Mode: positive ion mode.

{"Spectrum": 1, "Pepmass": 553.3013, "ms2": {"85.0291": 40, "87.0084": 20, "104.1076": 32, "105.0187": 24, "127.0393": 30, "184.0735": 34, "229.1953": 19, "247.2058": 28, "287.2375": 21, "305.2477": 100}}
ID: Mass differences fit C12H20O10 to 229.1953. Low-mass fragments fit 127.0393 C6H7O3+, 105.0187 C3H5O4+, 104.1076 C5H14NO+, 87.0084 C3H3O3+, 85.0291 C4H5O2+. Commonly read as 104.1076 (choline), though other structures fit. CE 27.5.

{"Spectrum": 2, "Pepmass": 554.4054, "ms2": {"67.0551": [86, "C5H7+"], "79.0549": [12, "C6H7+"], "81.0706": [100, "C6H9+"], "93.0706": [13, "C7H9+"], "95.0861": [78, "C7H11+"], "109.1016": [32, "C8H13+"], "123.1171": [18, "C9H15+"], "137.1327": [12, "C10H17+"], "261.2215": [17, "C18H29O+"], "293.2475": 68}}
ID: Tentative composition C31H56NO7+. CE 27.5.

{"Spectrum": 3, "Pepmass": 559.3998, "ms2": {"67.0551": [96, "C5H7+"], "79.0550": [87, "C6H7+"], "81.0707": [92, "C6H9+"], "91.0549": [77, "C7H7+"], "93.0705": [100, "C7H9+"], "95.0862": [61, "C7H11+"], "105.0705": [56, "C8H9+"], "281.1750": [44, "C16H25O4+"], "335.2582": [54, "C21H35O3+"], "541.3904": [89, "C34H53O5+"]}}
ID: Tentative composition C34H55O6+. CE 27.5.

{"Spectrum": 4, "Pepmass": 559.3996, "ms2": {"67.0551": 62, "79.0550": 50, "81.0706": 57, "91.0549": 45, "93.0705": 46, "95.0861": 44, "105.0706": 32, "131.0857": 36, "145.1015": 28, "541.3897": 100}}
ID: Mass differences fit H2O to 541.3897. Low-mass fragments fit 145.1015 C11H13+, 131.0857 C10H11+, 105.0706 C8H9+, 95.0861 C7H11+, 93.0705 C7H9+, 91.0549 C7H7+, 81.0706 C6H9+, 79.0550 C6H7+. Commonly read as 91.0549 (benzyl or tropylium), though other structures fit. CE 27.5.

{"Spectrum": 5, "Pepmass": 561.2728, "ms2": {"67.0551": [67, "C5H7+"], "69.0343": [44, "C4H5O+"], "73.0292": [43, "C3H5O2+"], "79.0549": [40, "C6H7+"], "81.0706": [66, "C6H9+"], "93.0705": [44, "C7H9+"], "95.0861": [55, "C7H11+"], "109.0289": [57, "C6H5O2+"], "111.0445": [51, "C6H7O2+"], "561.2733": [100, "C27H45O10S+ (precursor)"]}}
ID: Tentative composition C27H45O10S+. CE 27.5.

{"Spectrum": 6, "Pepmass": 561.3788, "ms2": {"67.0551": [94, "C5H7+"], "79.0550": [79, "C6H7+"], "81.0706": [87, "C6H9+"], "93.0705": [98, "C7H9+"], "95.0861": [100, "C7H11+"], "107.0860": [60, "C8H11+"], "163.1119": [61, "C11H15O+"], "227.1279": [93, "C12H19O4+"], "335.2581": 98, "543.3683": [92, "C33H51O6+"]}}
ID: C33H53O7+; most likely C33H52O7 as [M+H]+. No structure assigned. CE 27.5.

{"Spectrum": 7, "Pepmass": 561.3787, "ms2": {"67.0551": [64, "C5H7+"], "79.0549": [55, "C6H7+"], "81.0706": [58, "C6H9+"], "93.0704": [74, "C7H9+"], "95.0861": [65, "C7H11+"], "107.0860": [49, "C8H11+"], "227.1278": [100, "C12H19O4+"], "283.1540": 49, "335.2581": 80, "543.3682": [60, "C33H51O6+"]}}
ID: C33H53O7+; most likely C33H52O7 as [M+H]+. No structure assigned. CE 27.5.

{"Spectrum": 8, "Pepmass": 561.3791, "ms2": {"67.0551": [59, "C5H7+"], "79.0550": [47, "C6H7+"], "81.0706": [54, "C6H9+"], "91.0549": [43, "C7H7+"], "93.0705": [51, "C7H9+"], "95.0861": [46, "C7H11+"], "105.0704": [46, "C8H9+"], "525.3588": [37, "C33H49O5+"], "543.3683": [100, "C33H51O6+"], "561.3799": [65, "C33H53O7+ (precursor)"]}}
ID: C33H53O7+; most likely C33H52O7 as [M+H]+. No structure assigned. CE 27.5.

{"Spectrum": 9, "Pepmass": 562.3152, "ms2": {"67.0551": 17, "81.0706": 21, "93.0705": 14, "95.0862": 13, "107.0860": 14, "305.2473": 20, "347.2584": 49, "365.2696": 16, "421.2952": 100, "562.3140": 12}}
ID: Low-mass fragments fit 107.0860 C8H11+, 95.0862 C7H11+, 93.0705 C7H9+, 81.0706 C6H9+. CE 27.5.

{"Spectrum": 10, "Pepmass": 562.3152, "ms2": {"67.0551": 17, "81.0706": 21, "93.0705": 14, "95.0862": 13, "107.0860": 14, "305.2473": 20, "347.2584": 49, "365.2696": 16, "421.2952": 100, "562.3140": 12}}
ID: Low-mass fragments fit 107.0860 C8H11+, 95.0862 C7H11+, 93.0705 C7H9+, 81.0706 C6H9+. CE 27.5.

{"Spectrum": 11, "Pepmass": 562.3230, "ms2": {"67.0551": [46, "C5H7+"], "79.0550": [38, "C6H7+"], "81.0342": [66, "C5H5O+"], "81.0706": [34, "C6H9+"], "91.0548": [39, "C7H7+"], "291.1955": 88, "365.2324": [100, "C21H33O5+"], "421.2941": 35, "459.2757": 40, "477.2854": 40}}
ID: C27H48NO11+; most likely C27H44O11 as [M+NH4]+. No structure assigned. CE 27.5.

{"Spectrum": 12, "Pepmass": 565.4048, "ms2": {"81.0706": [48, "C6H9+"], "93.0705": [51, "C7H9+"], "105.0704": [70, "C8H9+"], "107.0861": [54, "C8H11+"], "109.1017": [45, "C8H13+"], "119.0859": [100, "C9H11+"], "121.1015": [57, "C9H13+"], "145.1015": [47, "C11H13+"], "157.1016": [50, "C12H13+"], "565.4036": [58, "C40H53O2+ (precursor)"]}}
ID: Tentatively CC(C#CC1=C(C)CC(O)CC1(C)C)=CC=CC(C)=CC=CC=C(C)C=CC=C(C)C#CC1C(C)=CC(O)CC1(C)C or a related isomer (C40H52O2, [M+H]+). CE 27.5.
Chance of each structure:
  violaxanthin, CC(C=CC=C(C)C=CC12OC1(C)CC(O)CC2(C)C)=CC=CC=C(C)C=CC=C(C)C=CC12OC1(C)CC(O)CC2(C)C as [M+H-2H2O]+ 0.05
  CC(C#CC1=C(C)CC(O)CC1(C)C)=CC=CC(C)=CC=CC=C(C)C=CC=C(C)C#CC1C(C)=CC(O)CC1(C)C as [M+H]+ 0.05
  other 0.90

{"Spectrum": 13, "Pepmass": 565.4041, "ms2": {"93.0705": [46, "C7H9+"], "105.0703": [69, "C8H9+"], "107.0860": [49, "C8H11+"], "109.1016": [53, "C8H13+"], "119.0859": [100, "C9H11+"], "121.1016": [63, "C9H13+"], "133.1013": [48, "C10H13+"], "145.1013": [50, "C11H13+"], "157.1014": [63, "C12H13+"], "565.4039": [87, "C40H53O2+ (precursor)"]}}
ID: Tentatively CC(C#CC1=C(C)CC(O)CC1(C)C)=CC=CC(C)=CC=CC=C(C)C=CC=C(C)C#CC1C(C)=CC(O)CC1(C)C or a related isomer (C40H52O2, [M+H]+). Class: Prenol lipids. CE 27.5.
Chance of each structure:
  violaxanthin, CC(C=CC=C(C)C=CC12OC1(C)CC(O)CC2(C)C)=CC=CC=C(C)C=CC=C(C)C=CC12OC1(C)CC(O)CC2(C)C as [M+H-2H2O]+ 0.05
  CC(C#CC1=C(C)CC(O)CC1(C)C)=CC=CC(C)=CC=CC=C(C)C=CC=C(C)C#CC1C(C)=CC(O)CC1(C)C as [M+H]+ 0.05
  other 0.90

{"Spectrum": 14, "Pepmass": 565.4043, "ms2": {"91.0549": [22, "C7H7+"], "93.0705": [27, "C7H9+"], "105.0704": [39, "C8H9+"], "119.0859": [43, "C9H11+"], "121.1015": [28, "C9H13+"], "133.1014": [24, "C10H13+"], "145.1013": [26, "C11H13+"], "157.1015": [25, "C12H13+"], "221.1544": [26, "C14H21O2+"], "565.4047": [100, "C40H53O2+ (precursor)"]}}
ID: Tentatively CC(C#CC1=C(C)CC(O)CC1(C)C)=CC=CC(C)=CC=CC=C(C)C=CC=C(C)C#CC1C(C)=CC(O)CC1(C)C or a related isomer (C40H52O2, [M+H]+). Class: Prenol lipids. CE 27.5.
Chance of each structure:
  violaxanthin, CC(C=CC=C(C)C=CC12OC1(C)CC(O)CC2(C)C)=CC=CC=C(C)C=CC=C(C)C=CC12OC1(C)CC(O)CC2(C)C as [M+H-2H2O]+ 0.05
  CC(C#CC1=C(C)CC(O)CC1(C)C)=CC=CC(C)=CC=CC=C(C)C=CC=C(C)C#CC1C(C)=CC(O)CC1(C)C as [M+H]+ 0.05
  other 0.90

{"Spectrum": 15, "Pepmass": 567.2802, "ms2": {"69.0343": [16, "C4H5O+"], "81.0342": [14, "C5H5O+"], "85.0291": [22, "C4H5O2+"], "87.0083": [8, "C3H3O3+"], "97.0290": [9, "C5H5O2+"], "109.0289": [13, "C6H5O2+"], "127.0393": [20, "C6H7O3+"], "301.2165": [18, "C20H29O2+"], "319.2268": 100, "567.2801": [25, "C29H43O11+ (precursor)"]}}
ID: C29H43O11+; most likely C29H42O11 as [M+H]+. No structure assigned. CE 27.5.

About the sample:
Organism listed for the study: Canna indica
MS platform: Q Exactive
Data set: Reference metabolome of Canna indica, several tissues, redundant spectra removed
